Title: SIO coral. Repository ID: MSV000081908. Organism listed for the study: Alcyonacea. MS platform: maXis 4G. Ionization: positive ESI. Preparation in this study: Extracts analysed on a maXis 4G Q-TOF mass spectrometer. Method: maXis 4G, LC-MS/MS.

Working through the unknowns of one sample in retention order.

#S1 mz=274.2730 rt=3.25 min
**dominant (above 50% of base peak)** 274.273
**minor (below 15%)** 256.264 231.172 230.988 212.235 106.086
Ion formula C16H36NO2+; adduct and structure open. Estimated probability 1.00.
Candidates, with the chance of each: 26% Palmitic acid, CCCCCCCCCCCCCCCC(=O)O as [M+NH4]+ | 11% Lauryldiethanolamine, CCCCCCCCCCCCN(CCO)CCO as [M+H]+ | 3% 3-[dodecyl(methyl)amino]propane-1,2-diol, CCCCCCCCCCCCN(C)CC(O)CO as [M+H]+ | 60% something else
Fragment ions: 106.086: C4H12NO2+ | 256.264: C16H34NO+ | 274.273: C16H36NO2+ precursor

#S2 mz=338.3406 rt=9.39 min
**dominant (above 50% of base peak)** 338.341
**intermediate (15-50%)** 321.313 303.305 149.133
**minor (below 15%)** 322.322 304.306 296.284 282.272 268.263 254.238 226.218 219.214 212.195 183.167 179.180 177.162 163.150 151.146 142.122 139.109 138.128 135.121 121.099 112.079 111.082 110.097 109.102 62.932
Likely the lipid FA 22:1 amide (C22H43NO, [M+H]+).

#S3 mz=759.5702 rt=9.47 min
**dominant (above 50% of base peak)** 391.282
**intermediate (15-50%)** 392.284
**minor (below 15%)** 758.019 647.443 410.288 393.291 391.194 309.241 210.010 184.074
Tentative composition C44H80NaO8+. Estimated probability 0.78.
Fragment ions: 309.241: C19H33O3+

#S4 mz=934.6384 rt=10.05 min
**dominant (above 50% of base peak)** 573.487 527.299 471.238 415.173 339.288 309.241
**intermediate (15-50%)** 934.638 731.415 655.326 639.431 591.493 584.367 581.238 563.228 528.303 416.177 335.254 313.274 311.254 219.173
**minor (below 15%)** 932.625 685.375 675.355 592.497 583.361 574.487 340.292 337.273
Tentatively CC(C)(C)c1cc(CCC(=O)OCC(CO)(COC(=O)CCc2cc(C(C)(C)C)c(O)c(C(C)(C)C)c2)COC(=O)CCc2cc(C(C)(C)C)c(O)c(C(C)(C)C)c2)cc(C(C)(C)C)c1O or a related isomer (C56H84O10, [M+NH4]+). This ion alone may not settle the call. Estimated probability 0.50.
Fragment ions: 219.173: C15H23O+ | 309.241: C19H33O3+ | 313.274: C19H37O3+ | 337.273: C21H37O3+ | 339.288: C21H39O3+ | 415.173: C23H27O7+ | 471.238: C27H35O7+ | 527.299: C31H43O7+ | 573.487: C37H65O4+ | 581.238: C32H37O10+ | 583.361: C35H51O7+ | 584.367: C35H52O7+• | 639.431: C35H61NO9+• | 934.638: C56H88NO10+ precursor

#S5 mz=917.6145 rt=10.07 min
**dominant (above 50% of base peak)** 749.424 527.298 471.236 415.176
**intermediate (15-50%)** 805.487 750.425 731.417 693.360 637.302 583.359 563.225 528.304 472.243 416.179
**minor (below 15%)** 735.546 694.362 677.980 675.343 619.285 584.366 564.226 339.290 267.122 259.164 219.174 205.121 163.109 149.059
Tentatively CC(C)(C)c1cc(CCC(=O)OCC(CO)(COC(=O)CCc2cc(C(C)(C)C)c(O)c(C(C)(C)C)c2)COC(=O)CCc2cc(C(C)(C)C)c(O)c(C(C)(C)C)c2)cc(C(C)(C)C)c1O (C56H84O10, [M+H]+). Estimated probability 0.64.
Candidates for C56H84O10 [M+H]+, with the chance of each: 64% CC(C)(C)c1cc(CCC(=O)OCC(CO)(COC(=O)CCc2cc(C(C)(C)C)c(O)c(C(C)(C)C)c2)COC(=O)CCc2cc(C(C)(C)C)c(O)c(C(C)(C)C)c2)cc(C(C)(C)C)c1O | 36% something else
Fragment ions: 149.059: C9H9O2+ | 205.121: C13H17O2+ | 219.174: C15H23O+ | 267.122: C14H19O5+ | 339.290: C21H39O3+ | 415.176: C23H27O7+ | 471.236: C27H35O7+ | 472.243: C27H36O7+• | 527.298: C31H43O7+ | 563.225: C32H35O9+ | 583.359: C35H51O7+ | 584.366: C35H52O7+• | 619.285: C36H43O9+ | 637.302: C36H45O10+ | 693.360: C40H53O10+ | 731.417: C44H59O9+ | 735.546: C54H71O+ | 749.424: C44H61O10+ | 805.487: C48H69O10+

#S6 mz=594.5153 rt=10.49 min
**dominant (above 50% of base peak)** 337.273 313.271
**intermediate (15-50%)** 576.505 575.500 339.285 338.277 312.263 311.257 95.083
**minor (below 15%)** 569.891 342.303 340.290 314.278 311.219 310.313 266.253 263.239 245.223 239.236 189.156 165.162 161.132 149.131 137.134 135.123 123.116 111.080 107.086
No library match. Formula: undetermined. Small ions: 161.132 C12H17+, 149.131 C11H17+, 123.116 C9H15+.

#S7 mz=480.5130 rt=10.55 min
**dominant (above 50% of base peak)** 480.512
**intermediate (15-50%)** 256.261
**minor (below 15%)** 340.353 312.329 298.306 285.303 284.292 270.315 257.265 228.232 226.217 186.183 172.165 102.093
Ion formula C32H66NO+; adduct and structure open. A better scan would help confirm this.

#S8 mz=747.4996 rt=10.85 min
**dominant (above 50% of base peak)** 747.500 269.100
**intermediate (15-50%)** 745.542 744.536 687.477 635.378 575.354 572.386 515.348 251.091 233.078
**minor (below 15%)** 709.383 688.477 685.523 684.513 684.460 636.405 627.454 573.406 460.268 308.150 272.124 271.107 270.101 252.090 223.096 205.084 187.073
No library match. Formula: undetermined. Losses from the precursor: C2H4O2 to 687.477.

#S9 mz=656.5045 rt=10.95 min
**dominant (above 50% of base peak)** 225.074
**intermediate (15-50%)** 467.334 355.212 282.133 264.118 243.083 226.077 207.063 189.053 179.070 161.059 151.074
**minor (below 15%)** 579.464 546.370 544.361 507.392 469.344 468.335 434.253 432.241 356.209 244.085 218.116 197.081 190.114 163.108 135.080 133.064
Tentative composition C37H70NO8+. A better scan would help confirm this. Estimated probability 0.88.
Fragment ions: 133.064: C9H9O+ | 135.080: C9H11O+ | 161.059: C10H9O2+ | 179.070: C10H11O3+ | 189.053: C11H9O3+ | 197.081: C10H13O4+ | 218.116: C13H16NO2+ | 225.074: C11H13O5+ | 282.133: C14H20NO5+ | 467.334: C27H47O6+

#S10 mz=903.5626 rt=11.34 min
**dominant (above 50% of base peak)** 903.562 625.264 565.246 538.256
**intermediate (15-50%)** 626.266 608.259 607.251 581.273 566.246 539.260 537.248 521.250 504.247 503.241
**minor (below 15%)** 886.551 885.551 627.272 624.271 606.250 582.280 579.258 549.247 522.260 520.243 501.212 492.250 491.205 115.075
Tentative composition C55H75N4O7+. This spectrum alone may not be enough to confirm it. Estimated probability 0.67.
Candidates for C55H74N4O7 [M+H]+, with the chance of each: 11% C=Cc1c(C)c2cc3nc(c4c5nc(cc6[nH]c(cc1[nH]2)c(C)c6CC)C(C)=C5C(=O)OC4(O)C(=O)OC)C(CCC(=O)OCC=C(C)CCCC(C)CCCC(C)CCCC(C)C)C3C | 89% something else
Fragment ions: 115.075: C6H11O2+ | 501.212: C28H29N4O5+ | 520.243: C29H34N3O6+ | 521.250: C31H37O7+ | 537.248: C32H33N4O4+ | 549.247: C33H33N4O4+ | 565.246: C35H35NO6+• | 579.258: C34H35N4O5+ | 581.273: C34H37N4O5+ | 582.280: C36H40NO6+ | 606.250: C37H36NO7+ | 607.251: C35H35N4O6+ | 608.259: C37H38NO7+ | 624.271: C36H38N3O7+ | 625.264: C35H37N4O7+ | 885.551: C55H73N4O6+ | 903.562: C55H75N4O7+ precursor
